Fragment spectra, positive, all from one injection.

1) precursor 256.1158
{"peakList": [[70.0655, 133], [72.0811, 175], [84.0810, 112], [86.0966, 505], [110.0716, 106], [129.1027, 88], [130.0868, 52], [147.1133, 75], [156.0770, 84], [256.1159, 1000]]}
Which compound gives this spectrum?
Tentatively Hopantenic acid, CC(C)(CO)C(O)C(=O)NCCCC(=O)O (C10H19NO5, [M+Na]+). Elutes at 95 s.
Assigned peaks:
m/z 256.1159 precursor
m/z 130.0868 C6H12NO2+
m/z 86.0966 C5H12N+
m/z 84.0810 C5H10N+
m/z 72.0811 C4H10N+
m/z 70.0655 C4H8N+
Chance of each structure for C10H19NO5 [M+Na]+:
0.65 Hopantenic acid, CC(C)(CO)C(O)C(=O)NCCCC(=O)O
0.35 not listed

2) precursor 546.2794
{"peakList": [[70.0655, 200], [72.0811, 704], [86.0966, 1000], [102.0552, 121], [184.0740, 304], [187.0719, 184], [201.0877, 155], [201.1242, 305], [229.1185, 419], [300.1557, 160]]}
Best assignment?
Fragments with one fitting formula: 102.0552 C4H8NO2+, 86.0966 C5H12N+, 72.0811 C4H10N+, 70.0655 C4H8N+. No formula scored well. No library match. Elutes at 99 s.

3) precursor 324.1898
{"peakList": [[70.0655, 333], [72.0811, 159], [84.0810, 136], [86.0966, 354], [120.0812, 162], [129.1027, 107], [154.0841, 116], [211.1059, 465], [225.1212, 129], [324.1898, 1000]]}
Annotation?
C14H27N3NaO4+; most likely C14H27N3O4 as [M+Na]+. No structure assigned. Elutes at 108 s.
Assigned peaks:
m/z 324.1898 precursor
m/z 225.1212 C9H18N2NaO3+ (C5H9NO lost)
m/z 211.1059 C8H16N2NaO3+
m/z 154.0841 C6H13NNaO2+
m/z 129.1027 C6H13N2O+
m/z 120.0812 C8H10N+
m/z 86.0966 C5H12N+
m/z 84.0810 C5H10N+
m/z 72.0811 C4H10N+
m/z 70.0655 C4H8N+

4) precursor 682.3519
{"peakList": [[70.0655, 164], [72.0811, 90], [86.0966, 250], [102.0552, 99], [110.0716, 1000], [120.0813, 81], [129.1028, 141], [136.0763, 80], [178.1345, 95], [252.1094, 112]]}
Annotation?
C29H48N9O10+; most likely C29H47N9O10 as [M+H]+. No structure assigned. Elutes at 109 s.
Assigned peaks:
m/z 252.1094 C10H14N5O3+
m/z 178.1345 C10H16N3+
m/z 136.0763 C8H10NO+
m/z 129.1028 C6H13N2O+
m/z 120.0813 C8H10N+
m/z 110.0716 C5H8N3+
m/z 102.0552 C4H8NO2+
m/z 86.0966 C5H12N+
m/z 72.0811 C4H10N+
m/z 70.0655 C4H8N+

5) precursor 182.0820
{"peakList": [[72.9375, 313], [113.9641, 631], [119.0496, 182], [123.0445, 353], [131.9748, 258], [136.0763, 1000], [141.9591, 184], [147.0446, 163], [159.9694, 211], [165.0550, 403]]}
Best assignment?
Likely Tyrosine, NC(Cc1ccc(O)cc1)C(=O)O or a close isomer (C9H11NO3, [M+H]+). Class: Carboxylic acids and derivatives. Elutes at 110 s.
Assigned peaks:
m/z 165.0550 C9H9O3+ (NH3 lost)
m/z 147.0446 C9H7O2+ (H2O + NH3 lost)
m/z 136.0763 C8H10NO+ (CH2O2 lost)
m/z 123.0445 C7H7O2+ (C2H5NO lost)
m/z 119.0496 C8H7O+ (CH5NO2 lost)
Chance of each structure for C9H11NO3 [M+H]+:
0.47 Tyrosine, NC(Cc1ccc(O)cc1)C(=O)O
0.53 not listed

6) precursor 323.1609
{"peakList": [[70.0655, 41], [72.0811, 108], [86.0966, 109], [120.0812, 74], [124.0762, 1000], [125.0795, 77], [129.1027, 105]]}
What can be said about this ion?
Formula candidates: C16H23N2O5+, score 0.85. If right, neutral C16H22N2O5, [M+H]+. Assuming C16H23N2O5+: fragment formulas: 129.1027 C6H13N2O+, 124.0762 C7H10NO+, 120.0812 C8H10N+, 86.0966 C5H12N+, 72.0811 C4H10N+, 70.0655 C4H8N+. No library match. Elutes at 124 s.

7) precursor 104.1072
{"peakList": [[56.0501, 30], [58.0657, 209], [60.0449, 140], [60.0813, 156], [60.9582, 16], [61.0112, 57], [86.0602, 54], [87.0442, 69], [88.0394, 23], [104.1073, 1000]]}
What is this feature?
Tentatively Choline, C[N+](C)(C)CCO or a related isomer (C5H14NO, [M]+). Elutes at 125 s.
Assigned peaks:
m/z 104.1073 precursor
m/z 60.0813 C3H10N+ (C2H4O lost)
m/z 60.0449 C2H6NO+ (C3H8 lost)
m/z 58.0657 C3H8N+ (C2H6O lost)
m/z 56.0501 C3H6N+ (C2H8O lost)
Chance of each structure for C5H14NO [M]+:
0.46 Choline, C[N+](C)(C)CCO
0.54 not listed

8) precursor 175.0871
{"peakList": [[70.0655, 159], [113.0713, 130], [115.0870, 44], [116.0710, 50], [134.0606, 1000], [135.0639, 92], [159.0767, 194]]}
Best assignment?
Best ion formula, uncertain: C10H11N2O+. Elutes at 128 s.
Assigned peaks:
m/z 134.0606 C8H8NO+ (C2H3N lost)
m/z 70.0655 C4H8N+

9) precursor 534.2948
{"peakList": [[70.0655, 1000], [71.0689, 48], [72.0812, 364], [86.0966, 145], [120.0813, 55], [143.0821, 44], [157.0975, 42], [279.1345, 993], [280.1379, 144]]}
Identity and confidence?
Best ion formula, uncertain: C26H40N5O7+. Elutes at 132 s.
Assigned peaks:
m/z 279.1345 C14H19N2O4+
m/z 157.0975 C7H13N2O2+
m/z 143.0821 C6H11N2O2+
m/z 120.0813 C8H10N+
m/z 86.0966 C5H12N+
m/z 72.0812 C4H10N+
m/z 70.0655 C4H8N+

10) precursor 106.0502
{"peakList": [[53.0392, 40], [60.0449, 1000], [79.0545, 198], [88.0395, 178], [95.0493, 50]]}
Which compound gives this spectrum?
[M+H]+ of C3H7NO3, probably SERINE, NC(CO)C(=O)O. Elutes at 133 s.
Assigned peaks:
m/z 88.0395 C3H6NO2+ (H2O lost)
m/z 60.0449 C2H6NO+ (CH2O2 lost)
Chance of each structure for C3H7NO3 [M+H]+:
0.84 SERINE, NC(CO)C(=O)O
0.16 not listed

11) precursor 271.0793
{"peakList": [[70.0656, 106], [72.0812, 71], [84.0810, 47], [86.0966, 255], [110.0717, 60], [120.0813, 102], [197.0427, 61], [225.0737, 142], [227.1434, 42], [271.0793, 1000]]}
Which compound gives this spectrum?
Mass differences fit CH2O2 to 225.0737. Fragments with one fitting formula: 120.0813 C8H10N+, 110.0717 C5H8N3+, 84.0810 C5H10N+, 70.0656 C4H8N+. No formula scored well. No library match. Elutes at 136 s.

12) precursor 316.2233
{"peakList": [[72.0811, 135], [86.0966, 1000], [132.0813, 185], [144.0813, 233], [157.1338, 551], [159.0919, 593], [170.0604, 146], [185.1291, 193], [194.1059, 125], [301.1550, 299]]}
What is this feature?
Best ion formula, uncertain: C15H30N3O4+. Elutes at 141 s.
Assigned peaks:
m/z 185.1291 C9H17N2O2+
m/z 170.0604 C11H8NO+
m/z 159.0919 C10H11N2+
m/z 157.1338 C8H17N2O+
m/z 144.0813 C10H10N+
m/z 132.0813 C9H10N+
m/z 86.0966 C5H12N+
m/z 72.0811 C4H10N+

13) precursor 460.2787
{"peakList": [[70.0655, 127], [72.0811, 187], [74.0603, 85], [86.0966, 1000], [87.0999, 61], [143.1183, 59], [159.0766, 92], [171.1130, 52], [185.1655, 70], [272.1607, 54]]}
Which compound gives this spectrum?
Best ion formula, uncertain: C20H38N5O7+. Elutes at 144 s.
Assigned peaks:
m/z 272.1607 C12H22N3O4+
m/z 185.1655 C10H21N2O+
m/z 171.1130 C8H15N2O2+
m/z 159.0766 C6H11N2O3+
m/z 143.1183 C7H15N2O+
m/z 86.0966 C5H12N+
m/z 74.0603 C3H8NO+
m/z 72.0811 C4H10N+
m/z 70.0655 C4H8N+

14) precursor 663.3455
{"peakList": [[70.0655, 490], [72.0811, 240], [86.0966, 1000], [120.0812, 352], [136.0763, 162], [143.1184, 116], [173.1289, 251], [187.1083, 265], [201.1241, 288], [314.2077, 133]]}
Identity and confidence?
Fragments with one fitting formula: 173.1289 C8H17N2O2+, 143.1184 C7H15N2O+, 136.0763 C8H10NO+, 120.0812 C8H10N+, 86.0966 C5H12N+, 72.0811 C4H10N+, 70.0655 C4H8N+. Formula candidates: C29H51N4O13+, score 0.12. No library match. Elutes at 148 s.

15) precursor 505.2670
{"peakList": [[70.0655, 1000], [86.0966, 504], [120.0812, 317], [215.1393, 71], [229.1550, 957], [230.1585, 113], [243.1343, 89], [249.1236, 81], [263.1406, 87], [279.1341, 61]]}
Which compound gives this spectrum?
C25H37N4O7+; most likely C25H36N4O7 as [M+H]+. No structure assigned. Elutes at 148 s.
Assigned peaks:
m/z 279.1341 C14H19N2O4+
m/z 263.1406 C14H19N2O3+
m/z 249.1236 C13H17N2O3+
m/z 243.1343 C11H19N2O4+
m/z 229.1550 C11H21N2O3+
m/z 215.1393 C10H19N2O3+
m/z 120.0812 C8H10N+
m/z 86.0966 C5H12N+
m/z 70.0655 C4H8N+

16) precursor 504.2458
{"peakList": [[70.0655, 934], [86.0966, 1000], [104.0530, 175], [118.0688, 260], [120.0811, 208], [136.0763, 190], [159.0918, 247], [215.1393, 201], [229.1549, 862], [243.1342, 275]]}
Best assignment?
Best ion formula, uncertain: C24H34N5O7+. Elutes at 154 s.
Assigned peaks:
m/z 243.1342 C11H19N2O4+
m/z 229.1549 C11H21N2O3+
m/z 215.1393 C10H19N2O3+
m/z 159.0918 C10H11N2+
m/z 136.0763 C8H10NO+
m/z 120.0811 C8H10N+
m/z 86.0966 C5H12N+
m/z 70.0655 C4H8N+

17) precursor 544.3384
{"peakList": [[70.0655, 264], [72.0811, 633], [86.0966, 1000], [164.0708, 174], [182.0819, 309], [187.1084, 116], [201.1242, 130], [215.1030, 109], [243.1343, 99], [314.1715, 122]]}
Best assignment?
Fragments with one fitting formula: 86.0966 C5H12N+, 72.0811 C4H10N+, 70.0655 C4H8N+. Formula candidates: C30H46N3O6+, score 0.47. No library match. Elutes at 155 s.

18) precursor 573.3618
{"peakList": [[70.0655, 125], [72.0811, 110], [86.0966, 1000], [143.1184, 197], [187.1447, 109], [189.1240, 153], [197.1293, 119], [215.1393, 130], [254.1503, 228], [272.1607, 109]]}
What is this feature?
Best ion formula, uncertain: C26H49N6O8+. Elutes at 160 s.
Assigned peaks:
m/z 272.1607 C12H22N3O4+
m/z 254.1503 C12H20N3O3+
m/z 215.1393 C10H19N2O3+
m/z 197.1293 C10H17N2O2+
m/z 189.1240 C8H17N2O3+
m/z 187.1447 C9H19N2O2+
m/z 143.1184 C7H15N2O+
m/z 86.0966 C5H12N+
m/z 72.0811 C4H10N+
m/z 70.0655 C4H8N+

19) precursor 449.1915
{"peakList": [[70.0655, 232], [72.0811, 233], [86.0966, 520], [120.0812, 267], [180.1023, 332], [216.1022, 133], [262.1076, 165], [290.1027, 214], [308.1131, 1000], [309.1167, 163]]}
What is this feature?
Best ion formula, uncertain: C22H29N2O8+. Elutes at 163 s.
Assigned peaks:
m/z 308.1131 C15H18NO6+
m/z 290.1027 C15H16NO5+
m/z 262.1076 C14H16NO4+
m/z 216.1022 C13H14NO2+
m/z 180.1023 C10H14NO2+
m/z 120.0812 C8H10N+
m/z 86.0966 C5H12N+
m/z 72.0811 C4H10N+
m/z 70.0655 C4H8N+

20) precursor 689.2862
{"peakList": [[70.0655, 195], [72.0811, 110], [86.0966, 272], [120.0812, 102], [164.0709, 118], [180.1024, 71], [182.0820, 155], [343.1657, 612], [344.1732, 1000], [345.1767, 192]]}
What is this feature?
Fragments with one fitting formula: 120.0812 C8H10N+, 86.0966 C5H12N+, 72.0811 C4H10N+, 70.0655 C4H8N+. No formula scored well. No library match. Elutes at 166 s.

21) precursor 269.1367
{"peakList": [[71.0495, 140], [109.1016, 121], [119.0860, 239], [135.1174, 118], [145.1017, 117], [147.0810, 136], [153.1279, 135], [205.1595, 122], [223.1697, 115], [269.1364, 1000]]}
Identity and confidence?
C12H22NaO5+; most likely C12H22O5 as [M+Na]+. No structure assigned. Elutes at 167 s.
Assigned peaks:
m/z 269.1364 precursor
m/z 153.1279 C10H17O+
m/z 147.0810 C10H11O+
m/z 145.1017 C11H13+
m/z 135.1174 C10H15+
m/z 119.0860 C9H11+
m/z 109.1016 C8H13+
m/z 71.0495 C4H7O+

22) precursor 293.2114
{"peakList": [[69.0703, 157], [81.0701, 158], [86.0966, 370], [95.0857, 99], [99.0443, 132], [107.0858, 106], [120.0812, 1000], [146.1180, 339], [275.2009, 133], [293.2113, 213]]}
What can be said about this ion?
Mass differences fit H2O to 275.2009. Fragments with one fitting formula: 107.0858 C8H11+, 99.0443 C5H7O2+, 95.0857 C7H11+, 86.0966 C5H12N+, 81.0701 C6H9+, 69.0703 C5H9+. No formula scored well. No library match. Elutes at 168 s.

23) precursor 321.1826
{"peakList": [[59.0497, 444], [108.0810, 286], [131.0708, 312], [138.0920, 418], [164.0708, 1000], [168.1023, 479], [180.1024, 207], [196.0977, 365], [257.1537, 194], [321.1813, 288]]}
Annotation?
Fragments with one fitting formula: 138.0920 C8H12NO+, 131.0708 C6H11O3+, 108.0810 C7H10N+, 59.0497 C3H7O+. No formula scored well. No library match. Elutes at 171 s.

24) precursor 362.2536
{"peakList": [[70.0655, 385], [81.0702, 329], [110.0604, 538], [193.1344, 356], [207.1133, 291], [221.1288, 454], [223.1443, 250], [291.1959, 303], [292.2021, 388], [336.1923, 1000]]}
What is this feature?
The ion is C18H36NO6+. This scan alone may not settle the call. Elutes at 171 s.
Assigned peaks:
m/z 291.1959 C18H27O3+ (H9NO3 lost)
m/z 81.0702 C6H9+

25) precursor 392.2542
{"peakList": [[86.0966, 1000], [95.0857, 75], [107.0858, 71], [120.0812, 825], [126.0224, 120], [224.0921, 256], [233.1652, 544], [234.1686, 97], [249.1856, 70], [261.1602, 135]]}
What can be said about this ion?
Tentatively Leu-Ile-Phe, CCC(C)C(NC(=O)C(N)CC(C)C)C(=O)NC(Cc1ccccc1)C(=O)O or a related isomer (C21H33N3O4, [M+H]+). Elutes at 174 s.
Assigned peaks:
m/z 261.1602 C15H21N2O2+
m/z 249.1856 C16H25O2+
m/z 233.1652 C14H21N2O+
m/z 224.0921 C11H14NO4+
m/z 120.0812 C8H10N+
m/z 107.0858 C8H11+
m/z 95.0857 C7H11+
m/z 86.0966 C5H12N+

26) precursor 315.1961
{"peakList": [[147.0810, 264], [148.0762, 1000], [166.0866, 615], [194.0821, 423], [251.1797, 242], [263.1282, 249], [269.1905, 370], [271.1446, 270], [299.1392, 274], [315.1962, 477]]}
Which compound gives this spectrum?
Mass differences fit CH2O2 to 269.1905, CH2O2 + H2O to 251.1797. No formula scored well. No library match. Elutes at 174 s.

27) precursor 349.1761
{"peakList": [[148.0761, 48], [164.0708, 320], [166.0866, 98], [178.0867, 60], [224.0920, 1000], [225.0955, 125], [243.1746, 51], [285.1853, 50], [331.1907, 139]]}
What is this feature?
Best ion formula, uncertain: C18H25N2O5+. Elutes at 175 s.
Assigned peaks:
m/z 243.1746 C17H23O+
m/z 224.0920 C11H14NO4+
m/z 178.0867 C10H12NO2+
m/z 166.0866 C9H12NO2+
m/z 164.0708 C9H10NO2+
m/z 148.0761 C9H10NO+

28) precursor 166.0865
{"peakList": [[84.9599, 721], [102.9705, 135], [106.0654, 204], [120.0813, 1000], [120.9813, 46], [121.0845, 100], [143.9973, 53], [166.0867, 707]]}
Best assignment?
[M+H]+ of C9H11NO2, probably Phenylalanine, NC(Cc1ccccc1)C(=O)O. Elutes at 176 s.
Assigned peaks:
m/z 166.0867 precursor
m/z 120.0813 C8H10N+ phenylalanine immonium
m/z 106.0654 C7H8N+ (C2H4O2 lost)
Chance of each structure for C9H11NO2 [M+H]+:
0.82 Phenylalanine, NC(Cc1ccccc1)C(=O)O
0.18 not listed

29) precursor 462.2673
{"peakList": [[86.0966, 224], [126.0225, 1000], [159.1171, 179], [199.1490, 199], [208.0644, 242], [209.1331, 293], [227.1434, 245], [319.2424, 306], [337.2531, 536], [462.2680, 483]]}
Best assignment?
Best ion formula, uncertain: C26H40NO4S+. May be an in-source fragment. Elutes at 178 s.
Assigned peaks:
m/z 462.2680 precursor
m/z 337.2531 C24H33O+
m/z 319.2424 C24H31+
m/z 227.1434 C16H19O+
m/z 209.1331 C16H17+
m/z 208.0644 C7H14NO4S+
m/z 199.1490 C15H19+
m/z 159.1171 C12H15+
m/z 126.0225 C2H8NO3S+
m/z 86.0966 C5H12N+

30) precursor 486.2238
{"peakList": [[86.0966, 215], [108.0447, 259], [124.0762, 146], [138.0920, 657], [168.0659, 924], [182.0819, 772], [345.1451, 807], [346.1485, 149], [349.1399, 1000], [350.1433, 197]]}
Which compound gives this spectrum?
Fragments with one fitting formula: 168.0659 C8H10NO3+, 138.0920 C8H12NO+, 124.0762 C7H10NO+, 108.0447 C6H6NO+, 86.0966 C5H12N+. Formula candidates: C25H32N3O7+, score 0.48. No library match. Elutes at 178 s.

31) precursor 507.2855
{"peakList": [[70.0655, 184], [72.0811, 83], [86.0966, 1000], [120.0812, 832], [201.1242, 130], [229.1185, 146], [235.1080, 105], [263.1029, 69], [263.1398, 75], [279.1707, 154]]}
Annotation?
Formula candidates: C30H39N2O5+, score 0.56. Assuming C30H39N2O5+: peaks explained: 279.1707 C15H23N2O3+, 263.1398 C14H19N2O3+, 263.1029 C13H15N2O4+, 235.1080 C12H15N2O3+, 229.1185 C10H17N2O4+, 201.1242 C9H17N2O3+, 120.0812 C8H10N+, 86.0966 C5H12N+, 72.0811 C4H10N+, 70.0655 C4H8N+. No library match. Elutes at 180 s.

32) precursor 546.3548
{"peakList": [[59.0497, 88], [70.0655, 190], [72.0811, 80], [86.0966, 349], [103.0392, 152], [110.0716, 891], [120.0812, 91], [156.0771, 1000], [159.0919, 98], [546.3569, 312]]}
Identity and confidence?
Tentatively CC(CCC(=O)O)C1CCC2C3C(O)CC4CC(NC(Cc5cnc[nH]5)C(=O)O)CCC4(C)C3CC(O)C12C (C30H47N3O6, [M+H]+). Class: Carboxylic acids and derivatives. Elutes at 180 s.
Assigned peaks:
m/z 546.3569 precursor
m/z 159.0919 C10H11N2+
m/z 156.0771 C6H10N3O2+
m/z 120.0812 C8H10N+
m/z 110.0716 C5H8N3+
m/z 103.0392 C4H7O3+
m/z 86.0966 C5H12N+
m/z 72.0811 C4H10N+
m/z 70.0655 C4H8N+
m/z 59.0497 C3H7O+
Chance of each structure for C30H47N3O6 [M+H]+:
0.55 CC(CCC(=O)O)C1CCC2C3C(O)CC4CC(NC(Cc5cnc[nH]5)C(=O)O)CCC4(C)C3CC(O)C12C
0.45 not listed

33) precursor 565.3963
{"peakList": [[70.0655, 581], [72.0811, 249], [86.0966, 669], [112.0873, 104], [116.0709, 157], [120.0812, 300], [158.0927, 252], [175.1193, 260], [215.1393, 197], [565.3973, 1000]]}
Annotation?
Likely Arg-CA, CC(CCC(=O)NC(CCCNC(=N)N)C(=O)O)C1CCC2C3C(O)CC4CC(O)CCC4(C)C3CC(O)C12C or a close isomer (C30H52N4O6, [M+H]+). Elutes at 185 s.
Assigned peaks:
m/z 565.3973 precursor
m/z 215.1393 C10H19N2O3+
m/z 175.1193 C6H15N4O2+
m/z 158.0927 C6H12N3O2+
m/z 120.0812 C8H10N+
m/z 116.0709 C5H10NO2+
m/z 112.0873 C5H10N3+
m/z 86.0966 C5H12N+
m/z 72.0811 C4H10N+
m/z 70.0655 C4H8N+

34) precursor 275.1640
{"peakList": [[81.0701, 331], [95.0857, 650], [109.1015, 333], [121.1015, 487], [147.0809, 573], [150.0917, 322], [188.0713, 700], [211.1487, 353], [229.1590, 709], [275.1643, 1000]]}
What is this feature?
Tentatively Podocarpic acid, CC1(C(=O)O)CCCC2(C)c3cc(O)ccc3CCC12 (C17H22O3, [M+H]+). Elutes at 186 s.
Assigned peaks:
m/z 275.1643 precursor
m/z 229.1590 C16H21O+ (CH2O2 lost)
m/z 211.1487 C16H19+ (CH2O2 + H2O lost)
m/z 147.0809 C10H11O+
m/z 121.1015 C9H13+
m/z 109.1015 C8H13+
m/z 95.0857 C7H11+
m/z 81.0701 C6H9+
Chance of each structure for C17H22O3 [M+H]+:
0.53 Podocarpic acid, CC1(C(=O)O)CCCC2(C)c3cc(O)ccc3CCC12
0.16 13-Hydroxy-8,11,13-podocarpatrien-18-oic acid, CC1(C(=O)O)CCCC2(C)c3ccc(O)cc3CCC12
0.31 not listed

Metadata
Source: Mus musculus
MS platform: Q Exactive
Material: feces
Title: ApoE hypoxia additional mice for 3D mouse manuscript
